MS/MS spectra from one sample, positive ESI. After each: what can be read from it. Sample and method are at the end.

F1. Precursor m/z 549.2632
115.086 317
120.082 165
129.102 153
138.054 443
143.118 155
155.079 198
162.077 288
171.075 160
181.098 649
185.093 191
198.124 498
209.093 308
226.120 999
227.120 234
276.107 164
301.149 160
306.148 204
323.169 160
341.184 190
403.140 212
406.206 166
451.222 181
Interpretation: Likely formula C25H36N6O8 ([M+H]+, ion C25H37N6O8+). This scan alone may not settle the call. RT = 2.2 min.
Chance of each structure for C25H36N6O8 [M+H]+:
NC(=O)CCC(NC(=O)C1CCCN1C(=O)C1CCCN1C(=O)C1CCC(=O)N1)C(=O)N1CCCC1C(=O)O (in silico): 16%
none of these: 84%
Peaks:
115.086: C5H11N2O+
129.102: C6H13N2O+
138.054: C7H8NO2+
143.118: C7H15N2O+
185.093: C8H13N2O3+
198.124: C9H16N3O2+
209.093: C10H13N2O3+
301.149: C12H21N4O5+
306.148: C20H20NO2+

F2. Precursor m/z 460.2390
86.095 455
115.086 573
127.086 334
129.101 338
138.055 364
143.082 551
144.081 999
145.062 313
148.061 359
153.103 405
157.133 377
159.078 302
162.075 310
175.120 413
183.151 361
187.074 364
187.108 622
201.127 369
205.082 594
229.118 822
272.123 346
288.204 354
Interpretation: By mass alone: 153.103 C8H13N2O+, 144.081 C10H10N+, 138.055 C7H8NO2+, 115.086 C5H11N2O+. RT = 1.2 min

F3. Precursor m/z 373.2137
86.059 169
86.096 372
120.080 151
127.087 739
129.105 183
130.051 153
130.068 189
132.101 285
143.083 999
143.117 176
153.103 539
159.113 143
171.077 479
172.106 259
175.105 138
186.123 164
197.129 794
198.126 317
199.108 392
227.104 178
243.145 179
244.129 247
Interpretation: By mass alone: 153.103 C8H13N2O+, 127.087 C6H11N2O+, 86.096 C5H12N+, 86.059 C4H8NO+. RT = 1.6 min

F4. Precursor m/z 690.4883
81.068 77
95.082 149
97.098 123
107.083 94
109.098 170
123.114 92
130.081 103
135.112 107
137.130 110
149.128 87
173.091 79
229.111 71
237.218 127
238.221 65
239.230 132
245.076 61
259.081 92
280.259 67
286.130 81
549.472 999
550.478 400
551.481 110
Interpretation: By mass alone: 173.091 C7H13N2O3+, 149.128 C6H17N2O2+, 135.112 C5H15N2O2+. RT = 0.5 min

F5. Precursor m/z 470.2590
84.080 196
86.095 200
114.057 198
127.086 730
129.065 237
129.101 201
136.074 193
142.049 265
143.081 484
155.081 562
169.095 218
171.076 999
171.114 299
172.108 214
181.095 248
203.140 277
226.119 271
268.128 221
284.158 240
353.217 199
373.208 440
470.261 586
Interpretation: By mass alone: 143.081 C6H11N2O2+, 142.049 C6H8NO3+, 129.065 C5H9N2O2+, 84.080 C5H10N+. RT = 2.3 min

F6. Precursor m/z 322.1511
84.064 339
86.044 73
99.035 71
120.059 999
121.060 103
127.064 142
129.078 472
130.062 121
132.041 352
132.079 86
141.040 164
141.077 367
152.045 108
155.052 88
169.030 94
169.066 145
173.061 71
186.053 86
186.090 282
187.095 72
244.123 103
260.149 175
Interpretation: By mass alone: 141.077 C5H9N4O+. RT = 2.9 min

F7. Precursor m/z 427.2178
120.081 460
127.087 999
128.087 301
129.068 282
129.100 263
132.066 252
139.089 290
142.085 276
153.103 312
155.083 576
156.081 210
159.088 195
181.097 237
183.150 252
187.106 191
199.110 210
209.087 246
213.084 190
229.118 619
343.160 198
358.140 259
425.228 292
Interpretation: By mass alone: 156.081 C11H10N+, 132.066 C5H10NO3+, 127.087 C6H11N2O+, 120.081 C8H10N+. RT = 1.8 min

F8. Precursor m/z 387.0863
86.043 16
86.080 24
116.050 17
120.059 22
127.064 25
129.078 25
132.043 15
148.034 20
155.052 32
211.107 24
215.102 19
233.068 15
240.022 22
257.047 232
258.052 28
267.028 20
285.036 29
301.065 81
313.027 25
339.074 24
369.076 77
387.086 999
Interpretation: Formula candidates: C15H19N2O8S+ (score 0.31, explains 79%). Precursor loses H2O to 369.076. By mass alone: 116.050 C8H6N+. RT = 2.9 min

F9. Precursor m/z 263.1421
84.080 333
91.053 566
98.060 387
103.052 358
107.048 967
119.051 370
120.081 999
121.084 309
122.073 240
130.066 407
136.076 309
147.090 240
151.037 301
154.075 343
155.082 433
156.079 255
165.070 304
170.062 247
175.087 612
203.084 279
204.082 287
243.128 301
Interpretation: By mass alone: 91.053 C7H7+, 84.080 C5H10N+. RT = 1.8 min

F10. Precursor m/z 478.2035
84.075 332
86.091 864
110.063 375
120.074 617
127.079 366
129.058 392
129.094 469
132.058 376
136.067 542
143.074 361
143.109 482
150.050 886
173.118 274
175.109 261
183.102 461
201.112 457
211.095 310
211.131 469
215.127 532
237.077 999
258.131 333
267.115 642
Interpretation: By mass alone: 173.118 C9H17O3+. RT = 2.9 min

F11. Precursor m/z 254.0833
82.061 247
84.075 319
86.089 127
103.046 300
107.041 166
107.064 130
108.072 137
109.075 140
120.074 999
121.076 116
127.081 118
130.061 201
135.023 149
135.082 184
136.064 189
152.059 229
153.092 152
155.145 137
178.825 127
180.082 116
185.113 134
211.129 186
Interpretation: Precursor loses C2H2O3 to 180.082. RT = 2.7 min

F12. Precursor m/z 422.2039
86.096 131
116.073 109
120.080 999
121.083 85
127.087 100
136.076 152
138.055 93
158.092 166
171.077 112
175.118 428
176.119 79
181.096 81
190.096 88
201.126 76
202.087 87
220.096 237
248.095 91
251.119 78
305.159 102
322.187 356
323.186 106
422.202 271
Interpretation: By mass alone: 138.055 C7H8NO2+, 136.076 C8H10NO+, 127.087 C6H11N2O+, 120.080 C8H10N+, 86.096 C5H12N+. RT = 2.3 min

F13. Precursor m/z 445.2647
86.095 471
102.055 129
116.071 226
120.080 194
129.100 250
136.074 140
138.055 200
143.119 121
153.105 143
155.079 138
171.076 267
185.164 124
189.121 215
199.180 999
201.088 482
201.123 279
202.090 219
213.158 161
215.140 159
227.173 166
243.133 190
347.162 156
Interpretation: By mass alone: 171.076 C7H11N2O3+, 143.119 C7H15N2O+, 120.080 C8H10N+, 116.071 C5H10NO2+, 102.055 C4H8NO2+, 86.095 C5H12N+. RT = 2.3 min

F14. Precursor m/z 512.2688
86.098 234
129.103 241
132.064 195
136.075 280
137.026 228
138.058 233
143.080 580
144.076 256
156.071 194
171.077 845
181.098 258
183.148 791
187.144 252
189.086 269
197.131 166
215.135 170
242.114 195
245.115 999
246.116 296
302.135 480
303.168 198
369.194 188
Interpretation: By mass alone: 144.076 C5H10N3O2+. RT = 1.8 min

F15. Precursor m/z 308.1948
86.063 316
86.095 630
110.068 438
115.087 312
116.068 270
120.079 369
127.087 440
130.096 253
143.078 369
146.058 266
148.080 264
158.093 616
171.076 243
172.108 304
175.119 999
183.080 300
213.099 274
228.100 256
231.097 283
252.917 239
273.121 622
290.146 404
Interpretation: By mass alone: 171.076 C7H11N2O3+, 127.087 C6H11N2O+, 115.087 C5H11N2O+, 86.095 C5H12N+. RT = 2.2 min

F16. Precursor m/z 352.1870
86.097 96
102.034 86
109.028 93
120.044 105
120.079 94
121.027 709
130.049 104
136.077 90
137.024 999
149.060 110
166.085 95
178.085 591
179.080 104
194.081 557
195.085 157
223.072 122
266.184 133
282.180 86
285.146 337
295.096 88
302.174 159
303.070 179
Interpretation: Formula candidates: C17H26N3O5+ (score 0.30, explains 84%). By mass alone: 136.077 C8H10NO+, 130.049 C5H8NO3+, 102.034 C7H4N+, 86.097 C5H12N+. RT = 2.3 min

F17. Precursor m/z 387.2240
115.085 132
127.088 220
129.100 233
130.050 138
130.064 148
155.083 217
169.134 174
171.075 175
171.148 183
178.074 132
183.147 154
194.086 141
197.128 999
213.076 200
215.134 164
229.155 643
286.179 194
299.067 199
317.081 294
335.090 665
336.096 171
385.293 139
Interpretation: By mass alone: 169.134 C9H17N2O+, 130.050 C5H8NO3+. RT = 1.6 min

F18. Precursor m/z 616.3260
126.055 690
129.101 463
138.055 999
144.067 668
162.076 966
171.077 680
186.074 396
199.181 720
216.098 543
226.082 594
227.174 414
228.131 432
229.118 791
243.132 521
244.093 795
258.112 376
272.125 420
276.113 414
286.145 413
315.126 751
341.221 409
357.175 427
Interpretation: By mass alone: 138.055 C7H8NO2+, 126.055 C6H8NO2+. RT = 2.2 min

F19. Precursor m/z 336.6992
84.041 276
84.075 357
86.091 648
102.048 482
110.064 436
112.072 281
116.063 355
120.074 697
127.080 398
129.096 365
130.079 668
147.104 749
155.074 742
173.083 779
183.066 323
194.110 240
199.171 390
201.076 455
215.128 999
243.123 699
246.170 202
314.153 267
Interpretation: No annotation. RT = 2.5 min

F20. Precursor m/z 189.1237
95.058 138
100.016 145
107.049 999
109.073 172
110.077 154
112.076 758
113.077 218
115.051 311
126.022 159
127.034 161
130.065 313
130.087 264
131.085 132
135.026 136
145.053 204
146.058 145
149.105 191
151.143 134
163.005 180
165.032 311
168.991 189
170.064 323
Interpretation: Ion formula probably C8H17N2O3+. Much of the strong signal is not assigned to this ion. RT = 1.6 min

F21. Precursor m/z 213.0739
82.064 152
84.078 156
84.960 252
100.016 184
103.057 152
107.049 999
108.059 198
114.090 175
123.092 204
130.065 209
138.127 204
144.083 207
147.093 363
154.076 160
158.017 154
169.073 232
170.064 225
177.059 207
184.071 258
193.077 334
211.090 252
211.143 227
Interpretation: By mass alone: 107.049 C7H7O+. RT = 1.5 min

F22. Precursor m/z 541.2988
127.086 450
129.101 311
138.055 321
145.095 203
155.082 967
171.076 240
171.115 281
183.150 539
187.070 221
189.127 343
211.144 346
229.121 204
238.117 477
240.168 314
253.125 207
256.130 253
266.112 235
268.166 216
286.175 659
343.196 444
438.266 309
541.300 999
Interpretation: By mass alone: 171.076 C7H11N2O3+, 138.055 C7H8NO2+. RT = 2.2 min

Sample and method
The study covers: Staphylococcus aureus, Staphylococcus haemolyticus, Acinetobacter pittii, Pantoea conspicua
Instrument: maXis
Extract: 50% methanol
Material: bacterial isolate extract
Method: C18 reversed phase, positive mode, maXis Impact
Title: Metabolome vs Metagenome Project
Keywords: Bacteria, ISS
